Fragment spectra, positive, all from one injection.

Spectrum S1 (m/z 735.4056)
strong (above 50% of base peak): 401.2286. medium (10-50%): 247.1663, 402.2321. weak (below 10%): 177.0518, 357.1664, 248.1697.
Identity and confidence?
Best ion formula, uncertain: C41H60NaO10+. Another ion of the same compound would help confirm this. (p = 0.72). Retention time: 286 s.
Fragment ions: 177.0518 = C8H10NaO3+; 247.1663 = C14H24NaO2+; 357.1664 = C19H26NaO5+; 401.2286 = C22H34NaO5+

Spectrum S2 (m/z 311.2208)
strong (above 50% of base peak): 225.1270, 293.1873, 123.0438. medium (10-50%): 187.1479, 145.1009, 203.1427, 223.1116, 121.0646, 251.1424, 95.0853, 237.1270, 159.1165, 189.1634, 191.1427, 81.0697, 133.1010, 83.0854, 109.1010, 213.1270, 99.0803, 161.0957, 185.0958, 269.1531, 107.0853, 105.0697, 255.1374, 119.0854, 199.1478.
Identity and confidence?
Composition C18H31O4+; not identified further. This scan alone may not settle the call. (p = 0.98). Retention time: 287 s.
Fragment ions: 81.0697 = C6H9+; 83.0854 = C6H11+; 95.0853 = C7H11+; 99.0803 = C6H11O+; 105.0697 = C8H9+; 107.0853 = C8H11+; 109.1010 = C8H13+; 119.0854 = C9H11+ (C9H20O4 lost); 121.0646 = C8H9O+ (C10H22O3 lost); 123.0438 = C7H7O2+ (C11H24O2 lost); 133.1010 = C10H13+ (C8H18O4 lost); 145.1009 = C11H13+ (C7H18O4 lost); 159.1165 = C12H15+ (C6H16O4 lost); 161.0957 = C11H13O+ (C7H18O3 lost); 189.1634 = C14H21+ (C4H10O4 lost); 191.1427 = C13H19O+ (C5H12O3 lost); 199.1478 = C15H19+ (C3H12O4 lost); 213.1270 = C15H17O+ (C3H14O3 lost)

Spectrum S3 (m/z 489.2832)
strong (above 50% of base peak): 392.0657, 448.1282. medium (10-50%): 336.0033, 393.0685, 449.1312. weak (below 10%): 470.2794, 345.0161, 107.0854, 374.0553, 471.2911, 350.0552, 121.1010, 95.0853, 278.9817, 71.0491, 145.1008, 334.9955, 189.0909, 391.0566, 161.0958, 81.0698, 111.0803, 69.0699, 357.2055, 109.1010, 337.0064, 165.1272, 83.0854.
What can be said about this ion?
Composition C28H41O7+; not identified further. This scan alone may not settle the call. Some main peaks are unassigned, so the spectrum may be mixed. Retention time: 302 s.

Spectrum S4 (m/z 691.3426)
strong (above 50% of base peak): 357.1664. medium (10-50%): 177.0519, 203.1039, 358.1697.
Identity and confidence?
Ranked ion formulas (unconfirmed): C38H52NaO10+, score 0.27. Retention time: 288 s.

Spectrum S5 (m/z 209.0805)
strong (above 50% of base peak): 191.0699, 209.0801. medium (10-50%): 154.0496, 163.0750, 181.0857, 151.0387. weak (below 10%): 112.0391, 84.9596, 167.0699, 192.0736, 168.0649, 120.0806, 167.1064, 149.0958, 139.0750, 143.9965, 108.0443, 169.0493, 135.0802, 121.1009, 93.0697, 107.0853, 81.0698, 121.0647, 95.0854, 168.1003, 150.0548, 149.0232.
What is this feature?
C11H13O4+; most likely C11H12O4 as [M+H]+. No structure assigned. (p = 0.85). Retention time: 286 s.
Fragment ions: 139.0750 = C8H11O2+ (C3H2O2 lost); 151.0387 = C8H7O3+ (C3H6O lost); 163.0750 = C10H11O2+ (CH2O2 lost); 167.0699 = C9H11O3+ (C2H2O lost); 181.0857 = C10H13O3+ (CO lost); 191.0699 = C11H11O3+ (H2O lost); 209.0801 = C11H13O4+ (precursor)
Structure candidates for C11H12O4 [M+H]+, most likely first: 6-Methoxymellein, COc1cc(O)c2c(c1)CC(C)OC2=O 6%; Monaschromone, Cc1c(O)cc2c(c1O)C(=O)OC(C)C2 4%; 2,4-dihydroxy-3-methyl-6-(2-oxopropyl)benzaldehyde, CC(=O)Cc1cc(O)c(C)c(O)c1C=O 3%; other 87%

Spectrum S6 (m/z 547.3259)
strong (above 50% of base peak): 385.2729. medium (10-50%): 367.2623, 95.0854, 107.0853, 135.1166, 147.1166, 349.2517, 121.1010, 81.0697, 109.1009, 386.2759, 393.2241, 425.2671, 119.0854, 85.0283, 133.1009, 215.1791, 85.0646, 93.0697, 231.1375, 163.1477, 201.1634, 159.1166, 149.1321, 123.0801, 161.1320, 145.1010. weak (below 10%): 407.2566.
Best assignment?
C31H47O8+; most likely C31H46O8 as [M+H]+. No structure assigned. (p = 0.85). Retention time: 295 s.
Fragment ions: 81.0697 = C6H9+; 85.0283 = C4H5O2+; 85.0646 = C5H9O+; 93.0697 = C7H9+; 95.0854 = C7H11+; 107.0853 = C8H11+; 109.1009 = C8H13+; 119.0854 = C9H11+; 123.0801 = C8H11O+; 133.1009 = C10H13+; 135.1166 = C10H15+; 145.1010 = C11H13+; 147.1166 = C11H15+; 149.1321 = C11H17+; 159.1166 = C12H15+; 161.1320 = C12H17+; 163.1477 = C12H19+; 201.1634 = C15H21+; 215.1791 = C16H23+; 231.1375 = C15H19O2+; 349.2517 = C25H33O+ (C6H14O7 lost); 367.2623 = C25H35O2+ (C6H12O6 lost); 385.2729 = C25H37O3+ (C6H10O5 lost); 425.2671 = C27H37O4+ (C4H10O4 lost)

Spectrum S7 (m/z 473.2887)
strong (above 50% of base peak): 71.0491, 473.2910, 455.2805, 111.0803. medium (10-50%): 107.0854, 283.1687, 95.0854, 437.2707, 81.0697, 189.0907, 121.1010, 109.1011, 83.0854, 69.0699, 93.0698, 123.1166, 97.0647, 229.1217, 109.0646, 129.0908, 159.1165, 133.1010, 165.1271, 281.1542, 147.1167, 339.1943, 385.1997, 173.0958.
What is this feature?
Best ion formula, uncertain: C28H41O6+. (p = 0.81). Retention time: 293 s.
Fragment ions: 69.0699 = C5H9+; 71.0491 = C4H7O+; 81.0697 = C6H9+; 83.0854 = C6H11+; 93.0698 = C7H9+; 95.0854 = C7H11+; 97.0647 = C6H9O+; 107.0854 = C8H11+; 109.0646 = C7H9O+; 109.1011 = C8H13+; 111.0803 = C7H11O+; 123.1166 = C9H15+; 129.0908 = C7H13O2+; 133.1010 = C10H13+; 147.1167 = C11H15+; 159.1165 = C12H15+; 165.1271 = C11H17O+; 173.0958 = C12H13O+; 189.0907 = C12H13O2+; 229.1217 = C15H17O2+; 281.1542 = C19H21O2+ (C9H20O4 lost); 283.1687 = C19H23O2+ (C9H18O4 lost); 339.1943 = C22H27O3+ (C6H14O3 lost); 385.1997 = C23H29O5+ (C5H12O lost); 473.2910 = C28H41O6+ (precursor)

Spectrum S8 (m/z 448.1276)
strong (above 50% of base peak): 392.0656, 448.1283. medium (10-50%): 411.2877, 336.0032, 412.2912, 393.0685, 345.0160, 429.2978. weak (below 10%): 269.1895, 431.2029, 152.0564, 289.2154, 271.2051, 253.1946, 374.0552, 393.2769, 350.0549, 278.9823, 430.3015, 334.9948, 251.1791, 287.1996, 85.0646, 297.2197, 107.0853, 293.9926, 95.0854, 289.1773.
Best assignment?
Likely metal adduct ion. (p = 0.50). Retention time: 291 s.

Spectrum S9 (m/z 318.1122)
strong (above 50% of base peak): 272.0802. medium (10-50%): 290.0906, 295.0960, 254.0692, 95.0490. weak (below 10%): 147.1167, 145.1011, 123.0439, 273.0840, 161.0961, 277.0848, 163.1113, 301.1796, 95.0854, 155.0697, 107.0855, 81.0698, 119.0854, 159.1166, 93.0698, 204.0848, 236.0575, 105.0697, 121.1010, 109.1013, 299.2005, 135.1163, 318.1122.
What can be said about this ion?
Low-mass fragments fit 163.1113 C11H15O+, 147.1167 C11H15+, 123.0439 C7H7O2+, 95.0854 C7H11+, 95.0490 C6H7O+. Retention time: 302 s.

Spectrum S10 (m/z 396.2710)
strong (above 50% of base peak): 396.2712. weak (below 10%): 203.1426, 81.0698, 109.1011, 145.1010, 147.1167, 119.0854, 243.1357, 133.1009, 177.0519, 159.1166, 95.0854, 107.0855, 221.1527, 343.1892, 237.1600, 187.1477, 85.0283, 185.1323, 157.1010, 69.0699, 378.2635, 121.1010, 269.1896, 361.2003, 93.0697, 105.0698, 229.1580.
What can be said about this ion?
A weak lead: Cer 20:1;O4, C20H39NO5, [M+Na]+. Another ion of the same compound would help confirm this. (p = 0.69). Retention time: 305 s.
Fragment ions: 69.0699 = C5H9+; 81.0698 = C6H9+; 85.0283 = C4H5O2+; 93.0697 = C7H9+; 95.0854 = C7H11+; 105.0698 = C8H9+; 107.0855 = C8H11+; 109.1011 = C8H13+; 119.0854 = C9H11+; 133.1009 = C10H13+; 145.1010 = C11H13+; 147.1167 = C11H15+; 157.1010 = C12H13+; 159.1166 = C12H15+; 185.1323 = C14H17+; 187.1477 = C14H19+; 203.1426 = C14H19O+ (C6H20NNaO4 lost); 269.1896 = C19H25O+ (CH14NNaO4 lost); 396.2712 = C20H39NNaO5+ (precursor)

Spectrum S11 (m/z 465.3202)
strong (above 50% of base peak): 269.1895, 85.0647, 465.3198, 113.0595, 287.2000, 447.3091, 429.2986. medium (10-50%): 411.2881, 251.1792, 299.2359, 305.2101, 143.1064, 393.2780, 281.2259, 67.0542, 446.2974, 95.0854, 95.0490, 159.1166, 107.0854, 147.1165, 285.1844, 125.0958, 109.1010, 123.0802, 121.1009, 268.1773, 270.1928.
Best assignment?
C27H45O6+; most likely C27H44O6 as [M+H]+. No structure assigned. (p = 0.83). Retention time: 297 s.
Fragment ions: 67.0542 = C5H7+; 85.0647 = C5H9O+; 95.0490 = C6H7O+; 95.0854 = C7H11+; 107.0854 = C8H11+; 109.1010 = C8H13+; 113.0595 = C6H9O2+; 123.0802 = C8H11O+; 125.0958 = C8H13O+; 143.1064 = C8H15O2+; 147.1165 = C11H15+; 159.1166 = C12H15+; 251.1792 = C19H23+; 287.2000 = C19H27O2+ (C8H18O4 lost); 299.2359 = C21H31O+ (C6H14O5 lost); 305.2101 = C19H29O3+ (C8H16O3 lost); 393.2780 = C27H37O2+ (H8O4 lost); 411.2881 = C27H39O3+ (3 H2O lost); 429.2986 = C27H41O4+ (2 H2O lost); 447.3091 = C27H43O5+ (H2O lost); 465.3198 = C27H45O6+ (precursor)

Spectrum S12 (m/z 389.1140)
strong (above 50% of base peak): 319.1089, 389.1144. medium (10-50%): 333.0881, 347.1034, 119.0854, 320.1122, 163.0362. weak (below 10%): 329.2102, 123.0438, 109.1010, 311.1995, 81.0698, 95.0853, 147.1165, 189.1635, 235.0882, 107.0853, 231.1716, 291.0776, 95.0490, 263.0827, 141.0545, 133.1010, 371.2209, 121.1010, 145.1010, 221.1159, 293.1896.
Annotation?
C21H22ClO5+; most likely C21H21ClO5 as [M+H]+. No structure assigned. (p = 0.75). Retention time: 292 s.
Fragment ions: 81.0698 = C6H9+; 95.0490 = C6H7O+; 95.0853 = C7H11+; 107.0853 = C8H11+; 109.1010 = C8H13+; 119.0854 = C9H11+; 123.0438 = C7H7O2+; 133.1010 = C10H13+; 141.0545 = C7H9O3+; 147.1165 = C11H15+; 235.0882 = C14H16ClO+ (C7H6O4 lost); 263.0827 = C15H16ClO2+ (C6H6O3 lost); 291.0776 = C16H16ClO3+ (C5H6O2 lost); 319.1089 = C18H20ClO3+ (C3H2O2 lost); 333.0881 = C18H18ClO4+ (C3H4O lost); 347.1034 = C19H20ClO4+ (C2H2O lost); 389.1144 = C21H22ClO5+ (precursor)

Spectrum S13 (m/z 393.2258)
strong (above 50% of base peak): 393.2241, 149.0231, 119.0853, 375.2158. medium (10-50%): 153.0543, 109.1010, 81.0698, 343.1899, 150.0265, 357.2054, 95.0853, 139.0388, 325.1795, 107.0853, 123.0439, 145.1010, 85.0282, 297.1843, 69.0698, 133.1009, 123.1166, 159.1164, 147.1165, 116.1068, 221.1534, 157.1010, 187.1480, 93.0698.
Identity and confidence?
Precursor loses H2O to 375.2158, 2 H2O to 357.2054. Low-mass fragments fit 159.1164 C12H15+, 157.1010 C12H13+, 153.0543 C8H9O3+, 147.1165 C11H15+, 145.1010 C11H13+, 139.0388 C7H7O3+, 133.1009 C10H13+, 123.1166 C9H15+, 123.0439 C7H7O2+, 119.0853 C9H11+, 116.1068 C6H14NO+, 109.1010 C8H13+, 107.0853 C8H11+, 95.0853 C7H11+, 93.0698 C7H9+, 85.0282 C4H5O2+, 81.0698 C6H9+, 69.0698 C5H9+. Retention time: 304 s.

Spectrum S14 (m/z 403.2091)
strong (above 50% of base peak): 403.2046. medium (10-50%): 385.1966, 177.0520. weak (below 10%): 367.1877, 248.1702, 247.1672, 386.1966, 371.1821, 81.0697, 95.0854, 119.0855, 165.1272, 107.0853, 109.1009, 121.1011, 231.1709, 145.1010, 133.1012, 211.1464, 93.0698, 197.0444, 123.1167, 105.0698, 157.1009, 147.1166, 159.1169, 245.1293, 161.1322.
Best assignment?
Precursor loses CH4O to 371.1821, 2 H2O to 367.1877. Low-mass fragments fit 165.1272 C11H17O+, 161.1322 C12H17+, 159.1169 C12H15+, 157.1009 C12H13+, 147.1166 C11H15+, 145.1010 C11H13+, 133.1012 C10H13+, 123.1167 C9H15+, 119.0855 C9H11+, 109.1009 C8H13+, 107.0853 C8H11+, 105.0698 C8H9+, 95.0854 C7H11+, 93.0698 C7H9+, 81.0697 C6H9+. Retention time: 304 s.

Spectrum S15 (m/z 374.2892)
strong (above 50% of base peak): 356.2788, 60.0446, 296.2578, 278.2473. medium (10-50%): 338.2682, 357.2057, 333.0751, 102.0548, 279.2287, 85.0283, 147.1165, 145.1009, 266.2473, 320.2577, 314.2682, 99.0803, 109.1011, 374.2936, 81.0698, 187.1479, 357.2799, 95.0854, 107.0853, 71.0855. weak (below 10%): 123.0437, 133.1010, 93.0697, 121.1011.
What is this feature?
A weak lead: Cer 20:1;O4, C20H39NO5, [M+H]+. (p = 0.71). Retention time: 306 s.
Fragment ions: 60.0446 = C2H6NO+; 71.0855 = C5H11+; 81.0698 = C6H9+; 85.0283 = C4H5O2+; 93.0697 = C7H9+; 95.0854 = C7H11+; 99.0803 = C6H11O+; 102.0548 = C4H8NO2+; 107.0853 = C8H11+; 109.1011 = C8H13+; 123.0437 = C7H7O2+; 133.1010 = C10H13+; 145.1009 = C11H13+; 147.1165 = C11H15+; 187.1479 = C14H19+ (C6H21NO5 lost); 266.2473 = C17H32NO+ (C3H8O4 lost); 278.2473 = C18H32NO+ (C2H8O4 lost); 296.2578 = C18H34NO2+ (C2H6O3 lost); 314.2682 = C18H36NO3+ (C2H4O2 lost); 320.2577 = C20H34NO2+ (3 H2O lost); 338.2682 = C20H36NO3+ (2 H2O lost); 356.2788 = C20H38NO4+ (H2O lost); 374.2936 = C20H40NO5+ (precursor)

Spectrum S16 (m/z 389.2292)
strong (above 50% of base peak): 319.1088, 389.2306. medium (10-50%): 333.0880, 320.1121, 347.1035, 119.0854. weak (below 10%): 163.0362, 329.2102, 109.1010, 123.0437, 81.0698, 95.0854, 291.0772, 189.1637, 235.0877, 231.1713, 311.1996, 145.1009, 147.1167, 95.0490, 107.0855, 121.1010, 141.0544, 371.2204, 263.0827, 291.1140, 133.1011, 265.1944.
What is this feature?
Composition C21H34NaO5+; not identified further. This scan alone may not settle the call. Retention time: 293 s.

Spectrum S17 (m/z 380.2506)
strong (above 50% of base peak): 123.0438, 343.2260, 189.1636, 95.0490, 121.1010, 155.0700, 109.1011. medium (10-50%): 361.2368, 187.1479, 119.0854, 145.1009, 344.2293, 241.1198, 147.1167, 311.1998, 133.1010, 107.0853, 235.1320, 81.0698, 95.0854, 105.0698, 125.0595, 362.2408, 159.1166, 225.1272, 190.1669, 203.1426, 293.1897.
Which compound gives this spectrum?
C22H35O5+; most likely C22H34O5 as [M+H]+. No structure assigned. The selected precursor is its M+1 isotope peak. (p = 0.73). Retention time: 299 s.

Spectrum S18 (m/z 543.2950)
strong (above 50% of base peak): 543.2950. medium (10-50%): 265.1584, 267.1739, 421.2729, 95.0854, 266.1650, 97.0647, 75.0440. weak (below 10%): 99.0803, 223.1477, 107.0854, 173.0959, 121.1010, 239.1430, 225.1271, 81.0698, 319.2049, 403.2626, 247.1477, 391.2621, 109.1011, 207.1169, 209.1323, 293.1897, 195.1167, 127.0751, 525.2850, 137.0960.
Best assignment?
Ranked ion formulas (unconfirmed): C31H43O8+, score 0.80; C32H39N4O4+, score 0.13. If C31H43O8+: fragment formulas: 525.2850 C31H41O7+, 421.2729 C28H37O3+, 403.2626 C28H35O2+, 391.2621 C27H35O2+, 319.2049 C23H27O+, 293.1897 C21H25O+, 267.1739 C19H23O+, 265.1584 C19H21O+, 247.1477 C19H19+, 239.1430 C17H19O+, 225.1271 C16H17O+, 223.1477 C17H19+, 209.1323 C16H17+, 207.1169 C16H15+, 195.1167 C15H15+, 173.0959 C12H13O+, 137.0960 C9H13O+, 127.0751 C7H11O2+, 109.1011 C8H13+, 107.0854 C8H11+, 99.0803 C6H11O+, 97.0647 C6H9O+, 95.0854 C7H11+, 81.0698 C6H9+, 75.0440 C3H7O2+. Precursor loses H2O to 525.2850. Retention time: 294 s.

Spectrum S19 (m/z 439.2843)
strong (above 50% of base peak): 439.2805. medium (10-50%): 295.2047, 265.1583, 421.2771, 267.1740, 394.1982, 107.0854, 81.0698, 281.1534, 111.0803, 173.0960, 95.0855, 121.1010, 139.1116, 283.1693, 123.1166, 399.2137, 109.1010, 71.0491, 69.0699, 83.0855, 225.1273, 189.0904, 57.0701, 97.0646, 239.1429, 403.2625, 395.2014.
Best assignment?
Precursor loses 2 H2O to 403.2625. Low-mass fragments fit 139.1116 C9H15O+, 123.1166 C9H15+, 111.0803 C7H11O+, 109.1010 C8H13+, 107.0854 C8H11+, 97.0646 C6H9O+, 95.0855 C7H11+, 83.0855 C6H11+, 81.0698 C6H9+, 71.0491 C4H7O+, 69.0699 C5H9+, 57.0701 C4H9+. Retention time: 298 s.

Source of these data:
Source: Alternaria
Instrument: Q Exactive
Study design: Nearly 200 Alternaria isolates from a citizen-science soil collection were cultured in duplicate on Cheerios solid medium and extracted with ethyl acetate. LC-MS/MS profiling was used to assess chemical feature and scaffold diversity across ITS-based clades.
Sample: time: 3 weeks; method: C18 reverse phase, positive ESI, Q Exactive; extract: ethyl acetate; material: fungal culture extract
Study: Chemical and Genetic Fungal Diversity
Accession: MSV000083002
